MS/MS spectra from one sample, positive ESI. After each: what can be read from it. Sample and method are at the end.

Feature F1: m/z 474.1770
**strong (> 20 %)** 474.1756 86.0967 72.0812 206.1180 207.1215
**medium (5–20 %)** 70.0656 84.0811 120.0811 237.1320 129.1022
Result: Low-mass fragments fit 129.1022 C6H13N2O+, 120.0811 C8H10N+, 86.0967 C5H12N+, 84.0811 C5H10N+, 72.0812 C4H10N+, 70.0656 C4H8N+. Tentative formulas, best first: C25H24N5O5+, score 0.10. It comes off at 174 s.

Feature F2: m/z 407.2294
**strong (> 20 %)** 86.0967 [C5H12N+] 120.0809 [C8H10N+] 166.0865 [C9H12NO2+] 196.1449 [C10H18N3O+] 197.1288 [C10H17N2O2+] 70.0655 [C4H8N+] 72.0812 [C4H10N+]
**medium (5–20 %)** 214.1559 [C10H20N3O2+] 84.0810 [C5H10N+] 84.0445 [C4H6NO+]
Result: Tentatively Gln-Leu-Phe, CC(C)CC(NC(=O)C(N)CCC(N)=O)C(=O)NC(Cc1ccccc1)C(=O)O or a related isomer (C20H30N4O5, [M+H]+). (p = 0.52). It comes off at 174 s.
Structure candidates for C20H30N4O5 [M+H]+, most likely first: Gln-Leu-Phe, CC(C)CC(NC(=O)C(N)CCC(N)=O)C(=O)NC(Cc1ccccc1)C(=O)O: 0.21; Gln-Ile-Phe, CCC(C)C(NC(=O)C(N)CCC(N)=O)C(=O)NC(Cc1ccccc1)C(=O)O: 0.07; not listed: 0.72

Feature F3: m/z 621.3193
**strong (> 20 %)** 86.0966 [C5H12N+] 70.0656 [C4H8N+] 72.0812 [C4H10N+] 263.1389 [C14H19N2O3+] 120.0809 [C8H10N+] 116.0705 [C5H10NO2+] 295.1655 110.0715 [C5H8N3+] 265.1552 [C14H21N2O3+] 136.0761 [C8H10NO+]
Result: Ion C27H46N6NaO9+, likely [M+Na]+ of C27H46N6O9; structure open. Another ion of the same compound would help confirm this. (p = 0.72). It comes off at 175 s.

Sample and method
Source: Mus musculus
Mass spectrometer: Q Exactive
Preparation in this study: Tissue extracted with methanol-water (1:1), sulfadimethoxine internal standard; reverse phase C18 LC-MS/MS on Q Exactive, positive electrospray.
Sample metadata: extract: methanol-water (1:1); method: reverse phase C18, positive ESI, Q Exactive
Dataset: ABX 3D Mouse Plates 1-16
Keywords: 3DMouse
Accession: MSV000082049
